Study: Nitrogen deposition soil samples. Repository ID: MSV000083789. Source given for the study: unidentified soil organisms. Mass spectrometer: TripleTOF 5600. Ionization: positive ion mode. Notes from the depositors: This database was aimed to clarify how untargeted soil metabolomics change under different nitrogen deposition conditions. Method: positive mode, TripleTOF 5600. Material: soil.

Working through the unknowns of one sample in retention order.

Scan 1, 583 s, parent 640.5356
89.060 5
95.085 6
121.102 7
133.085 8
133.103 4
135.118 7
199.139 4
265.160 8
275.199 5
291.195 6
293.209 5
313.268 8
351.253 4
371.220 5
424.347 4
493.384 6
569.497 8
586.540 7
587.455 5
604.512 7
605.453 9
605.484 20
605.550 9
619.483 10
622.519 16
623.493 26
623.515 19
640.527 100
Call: Mass differences fit 2 H2O to 604.512. Fragments with one fitting formula: 135.118 C10H15+, 121.102 C9H13+, 89.060 C4H9O2+. Possible markers: 89.060 (polyethylene glycol unit).

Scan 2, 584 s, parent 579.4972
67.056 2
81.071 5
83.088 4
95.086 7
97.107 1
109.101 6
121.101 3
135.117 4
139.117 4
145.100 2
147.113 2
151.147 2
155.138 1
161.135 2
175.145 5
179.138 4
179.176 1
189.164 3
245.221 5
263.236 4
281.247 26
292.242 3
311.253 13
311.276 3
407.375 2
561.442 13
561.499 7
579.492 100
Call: Fragments with one fitting formula: 135.117 C10H15+, 109.101 C8H13+, 95.086 C7H11+, 81.071 C6H9+.

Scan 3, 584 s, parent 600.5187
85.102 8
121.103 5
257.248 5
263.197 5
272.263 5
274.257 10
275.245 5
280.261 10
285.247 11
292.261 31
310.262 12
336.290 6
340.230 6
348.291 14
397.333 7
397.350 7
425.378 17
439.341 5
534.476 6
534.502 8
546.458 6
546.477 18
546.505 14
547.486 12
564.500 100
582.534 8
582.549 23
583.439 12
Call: Mass differences fit 2 H2O to 564.500. Fragments with one fitting formula: 121.103 C9H13+, 85.102 C6H13+.

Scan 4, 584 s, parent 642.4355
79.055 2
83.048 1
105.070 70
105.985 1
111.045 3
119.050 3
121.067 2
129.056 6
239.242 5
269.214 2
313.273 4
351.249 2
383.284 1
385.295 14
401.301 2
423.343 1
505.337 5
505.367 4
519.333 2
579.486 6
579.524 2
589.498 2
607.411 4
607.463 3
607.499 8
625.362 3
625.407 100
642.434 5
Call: Best ion formula, uncertain: C38H60NO7+. (p = 0.51).
Peak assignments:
m/z 105.070 C8H9+
m/z 129.056 C6H9O3+
m/z 385.295 C22H41O5+
m/z 625.407 C38H57O7+ loss of NH3
m/z 642.434 precursor
Ranked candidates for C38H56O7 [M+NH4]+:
CCCCCCCCCCCCCCCC(=O)OCC(O)C1OC(c2ccc(C)cc2)OC2COC(c3ccc(C)cc3)OC21 (in silico), p=0.10
not listed, p=0.90

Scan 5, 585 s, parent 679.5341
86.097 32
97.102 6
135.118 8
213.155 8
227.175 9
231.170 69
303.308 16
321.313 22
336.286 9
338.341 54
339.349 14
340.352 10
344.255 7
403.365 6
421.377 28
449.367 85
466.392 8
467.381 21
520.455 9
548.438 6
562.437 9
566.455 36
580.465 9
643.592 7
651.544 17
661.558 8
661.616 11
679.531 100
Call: Ion C38H71N4O6+, likely [M+H]+ of C38H70N4O6; structure open. (p = 0.76).
Peak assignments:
m/z 86.097 C5H12N+
m/z 97.102 C7H13+
m/z 135.118 C10H15+
m/z 227.175 C12H23N2O2+
m/z 231.170 C11H23N2O3+
m/z 321.313 C22H41O+
m/z 336.286 C16H38N3O4+
m/z 338.341 C22H44NO+
m/z 339.349 C20H43N4+
m/z 344.255 C17H34N3O4+
m/z 403.365 C21H47N4O3+
m/z 449.367 C22H49N4O5+
m/z 466.392 C28H52NO4+
m/z 548.438 C32H58N3O4+
m/z 562.437 C36H56N3O2+
m/z 580.465 C33H62N3O5+ loss of C5H9NO
m/z 651.544 C37H71N4O5+ loss of CO
m/z 679.531 precursor

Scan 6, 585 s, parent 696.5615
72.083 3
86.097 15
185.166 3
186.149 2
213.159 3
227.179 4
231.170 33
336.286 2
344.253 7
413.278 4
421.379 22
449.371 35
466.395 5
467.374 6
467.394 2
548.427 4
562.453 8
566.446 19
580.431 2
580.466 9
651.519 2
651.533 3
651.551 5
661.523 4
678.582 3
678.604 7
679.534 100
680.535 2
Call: Ion C38H74N5O6+, likely [M+NH4]+ of C38H70N4O6; structure open. (p = 0.87).
Peak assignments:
m/z 86.097 C5H12N+
m/z 227.179 C17H23+
m/z 231.170 C11H23N2O3+
m/z 344.253 C17H34N3O4+
m/z 466.395 C22H52N5O5+
m/z 467.374 C28H51O5+
m/z 548.427 C33H58NO5+
m/z 562.453 C28H60N5O6+
m/z 566.446 C33H60NO6+
m/z 580.466 C33H62N3O5+
m/z 679.534 C38H71N4O6+ loss of NH3

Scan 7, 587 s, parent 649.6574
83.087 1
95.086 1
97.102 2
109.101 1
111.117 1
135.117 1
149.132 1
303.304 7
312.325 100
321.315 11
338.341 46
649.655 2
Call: Best ion formula, uncertain: C42H85N2O2+. (p = 0.62).
Peak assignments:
m/z 303.304 C22H39+
m/z 312.325 C20H42NO+
m/z 321.315 C22H41O+
m/z 338.341 C22H44NO+
m/z 649.655 precursor

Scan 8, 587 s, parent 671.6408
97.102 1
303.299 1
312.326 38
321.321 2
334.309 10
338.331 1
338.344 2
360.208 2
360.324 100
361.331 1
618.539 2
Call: Best ion formula, uncertain: C42H84N2NaO2+. (p = 0.65).
Peak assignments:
m/z 312.326 C20H42NO+
Ranked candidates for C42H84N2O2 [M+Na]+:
N-[1-(icosanoylamino)ethyl]icosanamide, CCCCCCCCCCCCCCCCCCCC(=O)NC(C)NC(=O)CCCCCCCCCCCCCCCCCCC, p=0.46
not listed, p=0.54

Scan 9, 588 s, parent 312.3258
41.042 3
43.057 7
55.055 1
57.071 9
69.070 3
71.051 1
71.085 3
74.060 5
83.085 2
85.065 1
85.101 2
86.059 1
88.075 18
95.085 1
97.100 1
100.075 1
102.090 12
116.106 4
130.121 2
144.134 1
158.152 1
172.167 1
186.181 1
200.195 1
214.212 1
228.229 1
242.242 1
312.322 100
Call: Fragments with one fitting formula: 97.100 C7H13+, 88.075 C4H10NO+, 86.059 C4H8NO+, 85.101 C6H13+, 83.085 C6H11+, 74.060 C3H8NO+, 71.085 C5H11+, 71.051 C4H7O+, 69.070 C5H9+, 57.071 C4H9+, 55.055 C4H7+.

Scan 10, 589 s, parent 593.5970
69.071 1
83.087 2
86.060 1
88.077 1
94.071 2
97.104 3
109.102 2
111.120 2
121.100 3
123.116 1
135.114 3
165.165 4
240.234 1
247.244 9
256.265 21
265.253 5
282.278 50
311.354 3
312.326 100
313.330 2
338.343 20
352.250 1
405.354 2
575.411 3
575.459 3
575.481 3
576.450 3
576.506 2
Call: Formula candidates: C38H77N2O2+ (score 0.64, explains 76%). If right, neutral C38H76N2O2, [M+H]+. Assuming C38H77N2O2+: main product ions: 338.343 C22H44NO+, 312.326 C20H42NO+, 282.278 C18H36NO+, 265.253 C18H33O+, 256.265 C16H34NO+, 247.244 C18H31+.

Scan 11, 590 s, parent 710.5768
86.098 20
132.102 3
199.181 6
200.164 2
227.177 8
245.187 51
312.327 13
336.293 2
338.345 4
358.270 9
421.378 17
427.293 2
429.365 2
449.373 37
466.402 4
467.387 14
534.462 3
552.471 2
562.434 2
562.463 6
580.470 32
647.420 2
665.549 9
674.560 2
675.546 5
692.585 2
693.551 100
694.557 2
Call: Best ion formula, uncertain: C39H76N5O6+. (p = 0.65).
Peak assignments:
m/z 86.098 C5H12N+
m/z 199.181 C11H23N2O+
m/z 227.177 C12H23N2O2+
m/z 245.187 C12H25N2O3+
m/z 312.327 C20H42NO+
m/z 358.270 C18H36N3O4+
m/z 466.402 C27H52N3O3+
m/z 467.387 C27H51N2O4+
m/z 675.546 C39H71N4O5+ loss of H2O + NH3
m/z 693.551 C39H73N4O6+ loss of NH3

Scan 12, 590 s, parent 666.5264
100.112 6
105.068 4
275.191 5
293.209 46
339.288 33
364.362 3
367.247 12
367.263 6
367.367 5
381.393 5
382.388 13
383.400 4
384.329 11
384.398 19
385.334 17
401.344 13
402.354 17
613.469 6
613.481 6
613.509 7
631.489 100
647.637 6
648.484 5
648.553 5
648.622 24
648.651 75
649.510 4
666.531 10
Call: Best ion formula, uncertain: C39H72NO7+. (p = 0.71).
Peak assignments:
m/z 293.209 C18H29O3+
m/z 339.288 C21H39O3+
m/z 367.247 C21H35O5+
m/z 401.344 C27H45O2+
m/z 402.354 C23H48NO4+
m/z 613.481 C39H65O5+ loss of 2 H2O + NH3
m/z 613.509 C36H69O7+ loss of C3H3N
m/z 631.489 C39H67O6+ loss of H2O + NH3
m/z 649.510 C39H69O7+ loss of NH3
m/z 666.531 precursor

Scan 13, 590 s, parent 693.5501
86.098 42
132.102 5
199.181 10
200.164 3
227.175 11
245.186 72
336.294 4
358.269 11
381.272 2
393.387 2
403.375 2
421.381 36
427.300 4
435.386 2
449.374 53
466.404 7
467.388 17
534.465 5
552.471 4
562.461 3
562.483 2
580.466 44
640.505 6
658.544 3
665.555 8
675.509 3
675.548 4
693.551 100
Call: Best ion formula, uncertain: C39H73N4O6+. (p = 0.68).
Peak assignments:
m/z 132.102 C6H14NO2+
m/z 199.181 C11H23N2O+
m/z 227.175 C12H23N2O2+
m/z 245.186 C12H25N2O3+
m/z 358.269 C18H36N3O4+
m/z 421.381 C26H49N2O2+
m/z 449.374 C27H49N2O3+
m/z 466.404 C27H52N3O3+
m/z 467.388 C27H51N2O4+
m/z 552.471 C32H62N3O4+
m/z 580.466 C33H62N3O5+
m/z 640.505 C39H66N3O4+ loss of 2 H2O + NH3
m/z 665.555 C38H73N4O5+ loss of CO
m/z 675.548 C39H71N4O5+ loss of H2O
m/z 693.551 precursor

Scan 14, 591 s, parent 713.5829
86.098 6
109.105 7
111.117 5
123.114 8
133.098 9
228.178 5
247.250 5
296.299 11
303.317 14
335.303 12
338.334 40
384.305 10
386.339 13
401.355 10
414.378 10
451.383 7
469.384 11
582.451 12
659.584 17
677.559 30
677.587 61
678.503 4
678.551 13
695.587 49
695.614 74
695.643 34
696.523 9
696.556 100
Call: Mass differences fit NH3 to 696.556, H2O + NH3 to 678.551, 2 H2O to 677.559. Fragments with one fitting formula: 111.117 C8H15+.

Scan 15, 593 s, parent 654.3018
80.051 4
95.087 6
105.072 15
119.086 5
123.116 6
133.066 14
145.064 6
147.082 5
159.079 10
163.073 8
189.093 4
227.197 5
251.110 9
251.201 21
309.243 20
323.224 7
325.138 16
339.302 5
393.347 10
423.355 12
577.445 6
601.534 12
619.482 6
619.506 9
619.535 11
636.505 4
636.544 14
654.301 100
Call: Fragments with one fitting formula: 119.086 C9H11+, 80.051 C5H6N+.

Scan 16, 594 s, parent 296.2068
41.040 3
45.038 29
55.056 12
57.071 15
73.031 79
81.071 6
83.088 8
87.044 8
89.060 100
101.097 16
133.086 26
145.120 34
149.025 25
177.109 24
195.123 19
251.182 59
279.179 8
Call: Ion C13H30NO6+, likely [M+NH4]+ of C13H26O6; structure open. Much of the strong signal is not assigned to this ion.

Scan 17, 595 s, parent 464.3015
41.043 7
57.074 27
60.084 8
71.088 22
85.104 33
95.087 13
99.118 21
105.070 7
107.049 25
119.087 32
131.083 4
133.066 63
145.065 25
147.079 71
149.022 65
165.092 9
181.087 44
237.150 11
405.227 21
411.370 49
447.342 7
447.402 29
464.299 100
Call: Best ion formula, uncertain: C26H42NO6+. (p = 0.64).
Peak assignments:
m/z 95.087 C7H11+
m/z 105.070 C8H9+
m/z 107.049 C7H7O+
m/z 133.066 C9H9O+
m/z 145.065 C10H9O+
m/z 147.079 C10H11O+
m/z 149.022 C8H5O3+
m/z 165.092 C10H13O2+
m/z 181.087 C10H13O3+
m/z 237.150 C14H21O3+
m/z 405.227 C23H33O6+ loss of C3H9N
m/z 464.299 precursor

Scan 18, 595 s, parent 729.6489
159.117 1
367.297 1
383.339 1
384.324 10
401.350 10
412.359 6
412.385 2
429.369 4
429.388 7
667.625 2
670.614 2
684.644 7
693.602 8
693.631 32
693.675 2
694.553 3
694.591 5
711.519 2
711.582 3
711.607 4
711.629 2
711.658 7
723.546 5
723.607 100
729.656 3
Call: Best ion formula, uncertain: C46H85N2O4+. This scan alone may not settle the call. Much of the strong signal is not assigned to this ion.

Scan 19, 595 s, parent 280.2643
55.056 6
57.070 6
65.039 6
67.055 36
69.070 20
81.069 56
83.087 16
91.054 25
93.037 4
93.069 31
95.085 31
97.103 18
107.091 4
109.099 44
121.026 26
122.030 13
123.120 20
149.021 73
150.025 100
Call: Best ion formula, uncertain: C18H34NO+. May be an in-source fragment. Much of the strong signal is not assigned to this ion.
